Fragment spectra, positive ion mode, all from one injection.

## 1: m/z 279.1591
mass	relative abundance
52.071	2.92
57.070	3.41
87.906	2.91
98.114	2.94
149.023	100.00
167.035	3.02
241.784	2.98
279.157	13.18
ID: Tentatively MEHP, CCCCC(CC)COC(=O)c1ccccc1C(=O)O or a related isomer (C16H22O4, [M+H]+). Class: Benzene and substituted derivatives. Observed at 26.7 min.
Structure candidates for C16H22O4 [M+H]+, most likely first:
MEHP, CCCCC(CC)COC(=O)c1ccccc1C(=O)O: 0.32
Octyl hydrogen phthalate, CCCCCCCCOC(=O)c1ccccc1C(=O)O: 0.04
none of these: 0.64
Peak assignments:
m/z 149.023 C8H5O3+
m/z 279.157 C16H23O4+ precursor

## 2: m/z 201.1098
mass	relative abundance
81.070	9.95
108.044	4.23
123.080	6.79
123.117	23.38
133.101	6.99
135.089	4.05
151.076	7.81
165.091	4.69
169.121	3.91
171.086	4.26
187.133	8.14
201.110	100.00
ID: Tentative composition C8H18NaO4+. The call may need more than this one scan. Observed at 27.4 min.

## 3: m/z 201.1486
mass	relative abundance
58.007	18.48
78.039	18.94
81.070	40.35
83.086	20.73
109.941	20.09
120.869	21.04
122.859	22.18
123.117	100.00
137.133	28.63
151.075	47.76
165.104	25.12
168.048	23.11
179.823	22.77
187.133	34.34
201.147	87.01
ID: Likely formula C11H20O3 ([M+H]+, ion C11H21O3+). Observed at 26.7 min.
Peak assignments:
m/z 81.070 C6H9+
m/z 83.086 C6H11+
m/z 123.117 C9H15+ (loss of C2H6O3)
m/z 137.133 C10H17+ (loss of CH2O2 + H2O)
m/z 187.133 C10H19O3+ (loss of CH2)
m/z 201.147 C11H21O3+ precursor

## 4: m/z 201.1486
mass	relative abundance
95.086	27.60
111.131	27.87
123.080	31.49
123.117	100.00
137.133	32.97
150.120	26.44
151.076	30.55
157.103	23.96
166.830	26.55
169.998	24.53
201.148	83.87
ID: Likely formula C11H20O3 ([M+H]+, ion C11H21O3+). Observed at 27.0 min.
Peak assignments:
m/z 95.086 C7H11+
m/z 123.080 C8H11O+ (loss of C3H10O2)
m/z 123.117 C9H15+ (loss of C2H6O3)
m/z 137.133 C10H17+ (loss of CH2O2 + H2O)
m/z 201.148 C11H21O3+ precursor

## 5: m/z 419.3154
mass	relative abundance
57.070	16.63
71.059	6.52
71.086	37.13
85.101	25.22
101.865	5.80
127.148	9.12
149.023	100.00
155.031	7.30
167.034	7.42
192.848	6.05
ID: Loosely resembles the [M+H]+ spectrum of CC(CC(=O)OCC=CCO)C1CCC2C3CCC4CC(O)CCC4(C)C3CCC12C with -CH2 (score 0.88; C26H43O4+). Ranked ion formulas (unconfirmed): C26H43O4+ (75% of fragment height). If C26H43O4+: fragment formulas: 167.034 C8H7O4+, 149.023 C8H5O3+, 127.148 C9H19+, 85.101 C6H13+, 71.086 C5H11+, 57.070 C4H9+. Observed at 26.4 min.

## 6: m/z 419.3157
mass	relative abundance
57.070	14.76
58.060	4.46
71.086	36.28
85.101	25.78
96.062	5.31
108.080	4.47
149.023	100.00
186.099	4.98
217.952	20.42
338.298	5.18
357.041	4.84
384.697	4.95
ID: Ranked ion formulas (unconfirmed): C26H43O4+ (56% of fragment height). The first would be C26H42O4 as [M+H]+. If C26H43O4+: peaks explained: 149.023 C8H5O3+, 85.101 C6H13+, 71.086 C5H11+, 57.070 C4H9+. Observed at 27.4 min.

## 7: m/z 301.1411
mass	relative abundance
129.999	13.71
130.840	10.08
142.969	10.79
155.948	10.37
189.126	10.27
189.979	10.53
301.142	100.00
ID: Composition C16H22NaO4+; not identified further. Another ion of the same compound would help confirm this. Observed at 27.3 min.

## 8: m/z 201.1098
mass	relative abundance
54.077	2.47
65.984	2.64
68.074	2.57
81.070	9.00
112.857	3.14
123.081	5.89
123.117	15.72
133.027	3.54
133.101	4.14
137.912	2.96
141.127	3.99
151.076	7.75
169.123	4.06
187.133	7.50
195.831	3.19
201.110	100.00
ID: Tentative composition C8H18NaO4+. The call may need more than this one scan. Observed at 26.7 min.

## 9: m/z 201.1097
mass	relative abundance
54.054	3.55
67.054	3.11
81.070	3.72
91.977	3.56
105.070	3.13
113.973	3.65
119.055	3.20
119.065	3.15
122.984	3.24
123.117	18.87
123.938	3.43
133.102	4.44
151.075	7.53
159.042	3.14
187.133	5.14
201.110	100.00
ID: Tentative composition C8H18NaO4+. The call may need more than this one scan. Observed at 26.3 min.

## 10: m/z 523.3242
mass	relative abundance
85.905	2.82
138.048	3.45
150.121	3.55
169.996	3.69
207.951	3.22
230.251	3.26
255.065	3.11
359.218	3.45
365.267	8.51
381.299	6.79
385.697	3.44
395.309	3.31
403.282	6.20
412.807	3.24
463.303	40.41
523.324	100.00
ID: Likely formula C27H48O8 ([M+Na]+, ion C27H48NaO8+). Observed at 26.7 min.
Structure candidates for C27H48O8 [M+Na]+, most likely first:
2,3-diacetyloxypropyl 12-acetyloxyoctadecanoate, CCCCCCC(CCCCCCCCCCC(=O)OCC(COC(C)=O)OC(C)=O)OC(C)=O: 0.30
1,3-diacetyloxypropan-2-yl 12-acetyloxyoctadecanoate, CCCCCCC(CCCCCCCCCCC(=O)OC(COC(C)=O)COC(C)=O)OC(C)=O: 0.13
CCCCCCCC(CCCCCCCCCC(=O)OCC(COC(C)=O)OC(C)=O)OC(C)=O: 0.10
2,3-diacetyloxypropyl 10-acetyloxyoctadecanoate, CCCCCCCCC(CCCCCCCCC(=O)OCC(COC(C)=O)OC(C)=O)OC(C)=O: 0.05
2,3-diacetyloxypropyl 3-acetyloxyoctadecanoate, CCCCCCCCCCCCCCCC(CC(=O)OCC(COC(C)=O)OC(C)=O)OC(C)=O: 0.04
none of these: 0.38
Peak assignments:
m/z 365.267 C20H38NaO4+
m/z 381.299 C23H41O4+
m/z 403.282 C23H40NaO4+
m/z 463.303 C25H44NaO6+ (loss of C2H4O2)
m/z 523.324 C27H48NaO8+ precursor

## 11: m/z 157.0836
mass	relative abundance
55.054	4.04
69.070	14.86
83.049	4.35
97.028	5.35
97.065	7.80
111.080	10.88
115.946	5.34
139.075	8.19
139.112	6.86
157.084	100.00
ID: Tentative composition C6H14NaO3+. This scan alone may not settle the call. Observed at 27.0 min.

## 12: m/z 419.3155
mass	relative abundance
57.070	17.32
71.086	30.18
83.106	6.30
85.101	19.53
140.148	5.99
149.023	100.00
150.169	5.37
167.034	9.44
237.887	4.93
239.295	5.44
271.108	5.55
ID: Ranked ion formulas (unconfirmed): C26H43O4+ (66% of fragment height). If C26H43O4+: fragments: 167.034 C8H7O4+, 149.023 C8H5O3+, 85.101 C6H13+, 71.086 C5H11+, 57.070 C4H9+. Observed at 26.7 min.

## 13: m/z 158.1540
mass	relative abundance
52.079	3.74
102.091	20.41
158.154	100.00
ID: Likely formula C9H19NO ([M+H]+, ion C9H20NO+). This scan alone may not settle the call. Observed at 26.9 min.
Peak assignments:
m/z 102.091 C5H12NO+ (loss of C4H8)
m/z 158.154 C9H20NO+ precursor

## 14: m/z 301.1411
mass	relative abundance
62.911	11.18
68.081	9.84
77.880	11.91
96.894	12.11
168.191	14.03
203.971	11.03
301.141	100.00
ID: Composition C16H22NaO4+; not identified further. Another ion of the same compound would help confirm this. Observed at 26.6 min.

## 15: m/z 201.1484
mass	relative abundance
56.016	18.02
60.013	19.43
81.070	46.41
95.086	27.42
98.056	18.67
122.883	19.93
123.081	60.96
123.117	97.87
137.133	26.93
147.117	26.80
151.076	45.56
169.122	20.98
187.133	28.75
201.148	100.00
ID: Likely formula C11H20O3 ([M+H]+, ion C11H21O3+). Observed at 26.3 min.
Peak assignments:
m/z 81.070 C6H9+
m/z 95.086 C7H11+
m/z 123.081 C8H11O+ (loss of C3H10O2)
m/z 123.117 C9H15+ (loss of C2H6O3)
m/z 137.133 C10H17+ (loss of CH2O2 + H2O)
m/z 147.117 C11H15+ (loss of 3 H2O)
m/z 169.122 C10H17O2+ (loss of CH4O)
m/z 187.133 C10H19O3+ (loss of CH2)
m/z 201.148 C11H21O3+ precursor

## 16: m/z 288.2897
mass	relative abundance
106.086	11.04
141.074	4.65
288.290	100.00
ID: Composition C17H38NO2+; not identified further. This scan alone may not settle the call. Observed at 26.7 min.
Structure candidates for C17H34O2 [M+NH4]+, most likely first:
Methyl hexadecanoate, CCCCCCCCCCCCCCCC(=O)OC: 0.21
FA 17:0, CCCCCCCCCCCCCCCCC(=O)O: 0.06
none of these: 0.73
Peak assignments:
m/z 106.086 C4H12NO2+
m/z 288.290 C17H38NO2+ precursor

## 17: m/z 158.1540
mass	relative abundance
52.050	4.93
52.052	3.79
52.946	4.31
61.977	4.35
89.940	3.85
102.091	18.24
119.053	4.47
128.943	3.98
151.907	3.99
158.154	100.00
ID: Likely formula C9H19NO ([M+H]+, ion C9H20NO+). Observed at 26.6 min.

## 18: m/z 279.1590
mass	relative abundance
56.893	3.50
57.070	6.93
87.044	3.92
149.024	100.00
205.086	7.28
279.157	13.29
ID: Likely Dibutyl phthalate, CCCCOC(=O)c1ccccc1C(=O)OCCCC or a close isomer (C16H22O4, [M+H]+). Observed at 27.1 min.
Structure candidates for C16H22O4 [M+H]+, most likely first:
Dibutyl phthalate, CCCCOC(=O)c1ccccc1C(=O)OCCCC: 0.80
Diisobutyl phthalate, CC(C)COC(=O)c1ccccc1C(=O)OCC(C)C: 0.07
none of these: 0.13
Peak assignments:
m/z 57.070 C4H9+
m/z 149.024 C8H5O3+
m/z 205.086 C12H13O3+ (loss of C4H10O)
m/z 279.157 C16H23O4+ precursor

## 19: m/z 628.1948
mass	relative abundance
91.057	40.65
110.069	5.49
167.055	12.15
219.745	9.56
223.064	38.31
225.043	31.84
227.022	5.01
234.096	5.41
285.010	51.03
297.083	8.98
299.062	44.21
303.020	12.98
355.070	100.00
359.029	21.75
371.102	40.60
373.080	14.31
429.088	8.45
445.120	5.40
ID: Reads as siloxane background ion. Observed at 26.7 min.

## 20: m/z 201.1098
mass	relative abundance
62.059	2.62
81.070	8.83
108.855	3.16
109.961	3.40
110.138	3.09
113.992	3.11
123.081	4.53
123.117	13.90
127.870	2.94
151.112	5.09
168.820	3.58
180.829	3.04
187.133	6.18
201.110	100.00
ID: Tentative composition C8H18NaO4+. The call may need more than this one scan. Observed at 27.7 min.

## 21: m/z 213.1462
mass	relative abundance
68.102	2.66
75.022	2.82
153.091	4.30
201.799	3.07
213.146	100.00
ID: Composition C10H22NaO3+; not identified further. Another ion of the same compound would help confirm this. Observed at 26.5 min.

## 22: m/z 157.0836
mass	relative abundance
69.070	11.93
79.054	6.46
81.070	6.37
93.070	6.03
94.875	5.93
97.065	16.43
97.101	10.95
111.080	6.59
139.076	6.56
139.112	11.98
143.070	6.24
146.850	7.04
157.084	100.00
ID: Tentative composition C6H14NaO3+. This scan alone may not settle the call. Observed at 27.7 min.

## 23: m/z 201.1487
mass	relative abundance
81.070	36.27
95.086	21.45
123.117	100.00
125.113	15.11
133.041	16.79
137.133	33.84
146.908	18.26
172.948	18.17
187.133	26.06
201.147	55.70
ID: Likely formula C11H20O3 ([M+H]+, ion C11H21O3+). Observed at 27.4 min.
Peak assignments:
m/z 81.070 C6H9+
m/z 95.086 C7H11+
m/z 123.117 C9H15+ (loss of C2H6O3)
m/z 137.133 C10H17+ (loss of CH2O2 + H2O)
m/z 187.133 C10H19O3+ (loss of CH2)
m/z 201.147 C11H21O3+ precursor

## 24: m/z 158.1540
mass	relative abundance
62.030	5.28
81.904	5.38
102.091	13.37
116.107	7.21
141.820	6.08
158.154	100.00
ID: Likely formula C9H19NO ([M+H]+, ion C9H20NO+). Observed at 27.3 min.
Structure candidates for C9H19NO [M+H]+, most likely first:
N-ethyl-5-methylhexanamide, CCNC(=O)CCCC(C)C: 0.09
N,6-dimethylheptanamide, CNC(=O)CCCCC(C)C: 0.05
none of these: 0.86
Peak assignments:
m/z 102.091 C5H12NO+ (loss of C4H8)
m/z 116.107 C6H14NO+ (loss of C3H6)
m/z 158.154 C9H20NO+ precursor

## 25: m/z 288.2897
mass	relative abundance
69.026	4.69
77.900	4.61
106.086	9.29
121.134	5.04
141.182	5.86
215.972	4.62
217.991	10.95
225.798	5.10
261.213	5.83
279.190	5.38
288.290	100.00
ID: Tentative composition C17H38NO2+. Observed at 27.4 min.

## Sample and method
Source given for the study: environmental samples
Method: laboratory 24
Extract: PPL solid-phase extraction
Material: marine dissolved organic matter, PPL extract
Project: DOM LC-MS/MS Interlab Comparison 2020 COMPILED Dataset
